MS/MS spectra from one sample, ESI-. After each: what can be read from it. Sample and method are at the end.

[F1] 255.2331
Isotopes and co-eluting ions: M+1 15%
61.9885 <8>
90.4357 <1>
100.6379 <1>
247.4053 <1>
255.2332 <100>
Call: The ion is C16H31O2-. This scan alone may not settle the call. tR 4.7 min. Collision energy 77.

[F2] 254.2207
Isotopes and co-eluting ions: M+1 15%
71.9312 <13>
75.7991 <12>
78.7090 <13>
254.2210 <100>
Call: The ion is C16H29O2-. The selected precursor is its M+1 isotope peak. tR 4.7 min. Collision energy 77.

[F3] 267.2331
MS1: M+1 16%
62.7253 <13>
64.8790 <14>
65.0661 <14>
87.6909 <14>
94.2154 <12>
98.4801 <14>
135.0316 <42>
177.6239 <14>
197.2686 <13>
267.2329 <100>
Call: Ion formula probably C17H31O2-. This scan alone may not settle the call. Much of the strong signal is not assigned to this ion. tR 4.7 min. Collision energy 77.

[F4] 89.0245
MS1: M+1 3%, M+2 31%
43.0190 <39> [C2H3O-]
48.9700 <16>
51.8372 <17>
89.0245 <100> [C3H5O3- (precursor)]
Call: The ion is C3H5O3-. This scan alone may not settle the call. tR 4.7 min. Collision energy 77.

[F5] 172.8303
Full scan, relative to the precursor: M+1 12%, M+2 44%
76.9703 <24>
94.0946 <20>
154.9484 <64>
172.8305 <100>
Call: Reads as inorganic or metal-containing ion. This scan alone may not settle the call. tR 4.7 min. Collision energy 77.

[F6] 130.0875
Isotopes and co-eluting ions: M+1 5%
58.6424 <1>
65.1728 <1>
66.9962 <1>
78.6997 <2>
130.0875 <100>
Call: The ion is C6H12NO2-. This scan alone may not settle the call. tR 4.7 min. Collision energy 77.

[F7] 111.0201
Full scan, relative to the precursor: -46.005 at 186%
41.9986 <100> [CNO-]
65.6566 <12>
67.6996 <14>
69.3186 <13>
78.8140 <12>
111.0203 <71> [C4H3N2O2- (precursor)]
Call: The ion is C4H3N2O2-. This scan alone may not settle the call. tR 4.7 min. Collision energy 77.

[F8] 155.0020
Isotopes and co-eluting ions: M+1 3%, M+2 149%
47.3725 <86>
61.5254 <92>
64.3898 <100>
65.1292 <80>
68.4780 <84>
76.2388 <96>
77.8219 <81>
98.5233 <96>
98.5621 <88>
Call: Ion formula probably C3H7O5S-. This scan alone may not settle the call. Much of the strong signal is not assigned to this ion. tR 4.7 min. Collision energy 77.

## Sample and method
Source: Escherichia coli
MS platform: Thermo Orbitrap Exploris 240
Material: bacterial cell pellet
Strain: clinical isolate
Dose: 4x MIC
Time: 0 h
Data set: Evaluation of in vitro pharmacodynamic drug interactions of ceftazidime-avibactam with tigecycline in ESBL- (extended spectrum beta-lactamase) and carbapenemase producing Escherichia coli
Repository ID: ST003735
